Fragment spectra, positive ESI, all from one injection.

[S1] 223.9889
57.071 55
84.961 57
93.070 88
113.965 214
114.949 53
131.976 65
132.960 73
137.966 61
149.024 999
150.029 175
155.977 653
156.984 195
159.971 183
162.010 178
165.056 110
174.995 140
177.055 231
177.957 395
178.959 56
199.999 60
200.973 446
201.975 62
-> Reads as inorganic or metal-containing ion. Estimated probability 0.80. RT 4.4 min.

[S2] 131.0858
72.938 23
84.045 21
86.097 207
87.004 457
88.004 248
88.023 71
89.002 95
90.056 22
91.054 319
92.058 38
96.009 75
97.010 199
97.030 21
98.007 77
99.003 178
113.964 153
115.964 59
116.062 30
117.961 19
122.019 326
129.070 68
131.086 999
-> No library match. No confident formula. Small ions: 129.070 C10H9+, 91.054 C7H7+. RT 4.3 min.

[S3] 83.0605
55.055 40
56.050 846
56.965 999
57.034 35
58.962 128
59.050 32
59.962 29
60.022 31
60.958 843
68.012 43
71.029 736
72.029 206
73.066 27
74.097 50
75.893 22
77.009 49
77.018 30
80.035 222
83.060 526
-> Ion formula probably C4H7N2+. The call may need more than this one scan. Much of the strong signal is not assigned to this ion. RT 4.5 min.

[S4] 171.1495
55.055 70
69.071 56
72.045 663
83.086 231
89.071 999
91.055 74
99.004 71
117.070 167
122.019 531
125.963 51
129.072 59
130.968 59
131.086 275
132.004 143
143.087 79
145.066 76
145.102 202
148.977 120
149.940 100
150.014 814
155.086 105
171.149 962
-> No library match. No confident formula. Small ions: 89.071 C3H9N2O+, 83.086 C6H11+, 72.045 C3H6NO+, 69.071 C5H9+, 55.055 C4H7+. RT 4.3 min.

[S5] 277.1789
57.070 166 C4H9+
67.055 102 C5H7+
69.071 45 C5H9+
81.070 116 C6H9+
91.054 141 C7H7+
93.071 53 C7H9+
95.087 130 C7H11+
105.071 176
107.087 81 C8H11+
109.103 83
117.071 121
121.102 33
135.119 29
147.119 33
149.025 72
179.110 107
191.088 29
213.925 30
233.133 161
235.169 999 C15H23O2+ (C2H2O lost)
236.173 199
277.179 762 precursor
-> Ion C17H25O3+, likely [M+H]+ of C17H24O3; structure open. Estimated probability 0.84. RT 4.5 min.
Candidates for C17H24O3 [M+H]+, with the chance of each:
30% (2,6-ditert-butyl-4-formylphenyl) acetate, CC(=O)Oc1c(C(C)(C)C)cc(C=O)cc1C(C)(C)C
4% (6-tert-butyl-2,2,4-trimethyl-3H-1-benzofuran-5-yl) acetate, CC(=O)Oc1c(C(C)(C)C)cc2c(c1C)CC(C)(C)O2
4% (2,4-ditert-butyl-6-formylphenyl) acetate, CC(=O)Oc1c(C=O)cc(C(C)(C)C)cc1C(C)(C)C
3% CC(=O)OC=C1C=C(C(C)(C)C)C(=O)C(C(C)(C)C)=C1
59% something else

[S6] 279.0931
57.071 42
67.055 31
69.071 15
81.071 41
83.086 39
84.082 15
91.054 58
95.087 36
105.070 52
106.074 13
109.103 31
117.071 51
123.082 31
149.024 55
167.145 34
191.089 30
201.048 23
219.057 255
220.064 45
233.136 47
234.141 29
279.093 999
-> Ion formula probably C18H16OP+. A better scan would help confirm this. RT 4.2 min.

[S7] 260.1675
55.055 77 C4H7+
57.071 81 C4H9+
58.996 88 C2H3S+
67.055 125 C5H7+
69.070 172 C5H9+
76.022 136 C2H6NS+
81.070 357 C6H9+
83.086 242 C6H11+
86.991 116 C3H3OS+
87.026 316 C4H7S+
88.077 76 C4H10NO+
95.087 410 C7H11+
97.102 108 C7H13+
101.042 188 C5H9S+
106.088 148
116.054 144
156.175 644 C10H22N+
172.955 88
214.163 289 C12H24NS+ (CH2O2 lost)
243.141 699 C13H23O2S+ (NH3 lost)
244.145 148
260.168 999 precursor
-> [M+H]+ of C13H25NO2S; best candidate, uncertain: 2-nonyl-1,3-thiazolidine-4-carboxylic acid, CCCCCCCCCC1NC(C(=O)O)CS1. Estimated probability 0.57. RT 4.2 min.
Candidates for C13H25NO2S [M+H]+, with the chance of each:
57% 2-nonyl-1,3-thiazolidine-4-carboxylic acid, CCCCCCCCCC1NC(C(=O)O)CS1
43% something else

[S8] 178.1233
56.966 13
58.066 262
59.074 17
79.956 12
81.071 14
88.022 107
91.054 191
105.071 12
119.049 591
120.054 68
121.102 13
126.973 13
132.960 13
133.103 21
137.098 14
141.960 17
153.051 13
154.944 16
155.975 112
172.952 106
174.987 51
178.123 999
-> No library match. Ranked ion formulas (unconfirmed): C11H16NO+ (45% of fragment height). Top candidate: [M+H]+ of C11H15NO. If C11H16NO+: main product ions: 119.049 C8H7O+, 91.054 C7H7+, 58.066 C3H8N+. Neutral losses: C3H9N to 119.049. RT 4.2 min.

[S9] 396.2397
57.070 448 C4H9+
67.055 145 C5H7+
71.086 446 C5H11+
81.071 290 C6H9+
83.086 60 C6H11+
93.070 74 C7H9+
95.086 70 C7H11+
121.101 595 C9H13+
122.106 69
123.118 202
139.113 136
141.128 999 C9H17O+
142.133 126
183.138 677 C11H19O2+
184.143 61
251.240 161
261.224 81 C15H33OS+
279.232 764
280.239 165
297.246 154
361.205 491 C18H33O5S+ (H2O + NH3 lost)
362.212 72
-> Ion formula probably C18H38NO6S+. A better scan would help confirm this. Estimated probability 0.61. RT 4.4 min.

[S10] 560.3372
60.082 49 C3H10N+
86.097 179 C5H12N+
104.107 818 C5H14NO+
105.112 46
125.002 54
184.074 999 C5H15NO4P+
185.079 50
542.326 110 C28H49NO7P+ (H2O lost)
543.339 55
-> Ion C28H51NO8P+, likely [M+H]+ of C28H50NO8P; structure open. A better scan would help confirm this. Estimated probability 0.84. RT 4.6 min.

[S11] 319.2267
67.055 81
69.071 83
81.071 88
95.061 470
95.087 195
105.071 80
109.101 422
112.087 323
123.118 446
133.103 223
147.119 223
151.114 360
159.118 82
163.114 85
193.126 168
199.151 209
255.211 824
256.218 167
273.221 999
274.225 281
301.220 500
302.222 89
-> Composition C20H31O3+; not identified further. A better scan would help confirm this. RT 4.5 min.

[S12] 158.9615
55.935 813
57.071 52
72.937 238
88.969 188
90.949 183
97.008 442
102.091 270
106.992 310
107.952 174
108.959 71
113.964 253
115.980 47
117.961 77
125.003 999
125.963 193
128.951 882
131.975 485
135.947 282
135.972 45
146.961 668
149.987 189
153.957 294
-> Reads as inorganic or metal-containing ion. Estimated probability 0.80. RT 4.1 min.

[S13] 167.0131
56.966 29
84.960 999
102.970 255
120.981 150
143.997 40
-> Reads as inorganic or metal-containing ion. Estimated probability 0.80. RT 4.4 min.

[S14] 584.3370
60.082 52 C3H10N+
86.096 229 C5H12N+
104.107 859 C5H14NO+
105.112 53
125.000 77 C2H6O4P+
184.074 999 C5H15NO4P+
185.080 49 C9H13O4+
548.321 22
566.324 89 C30H49NO7P+ (H2O lost)
567.332 21
-> A weak lead: LPC 22:6;O, C30H50NO8P, [M+H]+. Estimated probability 0.59. RT 4.6 min.

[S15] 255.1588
57.070 92 C4H9+
83.086 35
95.086 79 C7H11+
107.087 35
109.101 173 C8H13+
125.098 33
135.082 45
137.096 52 C9H13O+
139.076 131 C8H11O2+
149.133 111 C11H17+
151.148 117 C11H19+
167.143 86 C11H19O+ (C3H4O3 lost)
191.146 38
193.162 42
195.138 999 C12H19O2+ (C2H4O2 lost)
196.142 164
204.936 31
232.929 61
255.158 65 precursor
-> Ion C14H23O4+, likely [M+H]+ of C14H22O4; structure open. Estimated probability 0.90. RT 4.2 min.

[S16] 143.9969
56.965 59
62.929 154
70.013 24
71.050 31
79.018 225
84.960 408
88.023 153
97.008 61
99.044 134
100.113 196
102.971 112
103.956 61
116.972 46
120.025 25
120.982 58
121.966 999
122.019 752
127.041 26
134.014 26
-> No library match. No confident formula. Small ions: 79.018 C5H3O+. RT 4.6 min.

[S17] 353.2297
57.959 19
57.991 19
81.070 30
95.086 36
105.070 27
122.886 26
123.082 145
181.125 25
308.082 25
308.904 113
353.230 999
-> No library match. No confident formula. Small ions: 105.070 C8H9+, 95.086 C7H11+, 81.070 C6H9+. RT 4.1 min.

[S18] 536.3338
60.081 37
86.097 190 C5H12N+
104.107 850 C5H14NO+
105.111 46
125.002 62
184.074 999 C5H15NO4P+
185.080 56
518.325 170 C26H49NO7P+ (H2O lost)
519.335 47
-> A weak lead: LPC 18:2;O, C26H50NO8P, [M+H]+. Estimated probability 0.95. RT 4.4 min.

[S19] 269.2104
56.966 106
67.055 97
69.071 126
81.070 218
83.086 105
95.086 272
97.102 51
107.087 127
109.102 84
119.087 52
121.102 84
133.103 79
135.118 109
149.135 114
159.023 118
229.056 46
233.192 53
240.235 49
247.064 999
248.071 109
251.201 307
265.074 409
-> Ion formula probably C16H29O3+. Much of the strong signal is not assigned to this ion. RT 4.3 min.

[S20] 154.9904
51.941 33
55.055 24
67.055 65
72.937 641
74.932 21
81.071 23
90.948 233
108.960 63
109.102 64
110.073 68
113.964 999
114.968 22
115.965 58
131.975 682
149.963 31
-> Reads as inorganic or metal-containing ion. Estimated probability 0.80. RT 4.2 min.

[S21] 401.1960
81.071 28
84.075 25
101.061 27
170.904 25
319.224 999 C18H32NaO3+ (H2O3S lost)
320.228 278
-> Ion formula probably C18H34NaO6S+. Estimated probability 0.58. RT 4.3 min.
Candidates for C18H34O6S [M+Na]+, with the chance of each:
10% sulfo (Z,12R)-12-hydroxyoctadec-9-enoate, CCCCCCC(O)CC=CCCCCCCCC(=O)OS(=O)(=O)O
3% 12-hydroxy-2-sulfooctadec-9-enoic acid, CCCCCCC(O)CC=CCCCCCCC(C(=O)O)S(=O)(=O)O
87% something else

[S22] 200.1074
74.097 10
106.065 75 C7H8N+ (C6H6O lost)
107.074 21 C7H9N+•
108.044 91 C6H6NO+ (C7H8 lost)
109.052 212 C6H7NO+•
110.056 16
128.951 5
183.081 7
185.083 9
200.107 999 precursor
-> Ion C13H14NO+, likely [M+H]+ of C13H13NO; structure open. Estimated probability 0.99. RT 4.4 min.
Candidates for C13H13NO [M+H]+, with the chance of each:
16% p-(p-Toluidino)phenol, Cc1ccc(Nc2ccc(O)cc2)cc1
3% 4-(2-methylanilino)phenol, Cc1ccccc1Nc1ccc(O)cc1
81% something else

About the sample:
Sample origin: Mus musculus
Acquired on: Q-Exactive
Preparation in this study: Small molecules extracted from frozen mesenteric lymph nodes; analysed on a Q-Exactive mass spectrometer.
Material: mesenteric lymph node
Time: 4 weeks
Latitude and longitude as deposited: 32.84 N, 117.26 W
Treatment: room air control
Medium: high-fat diet
Genotype: LDLR knockout
Project: Mouse Mesenteric Lymph Node Metabolites
Keywords: Mouse, Lymph Node
Repository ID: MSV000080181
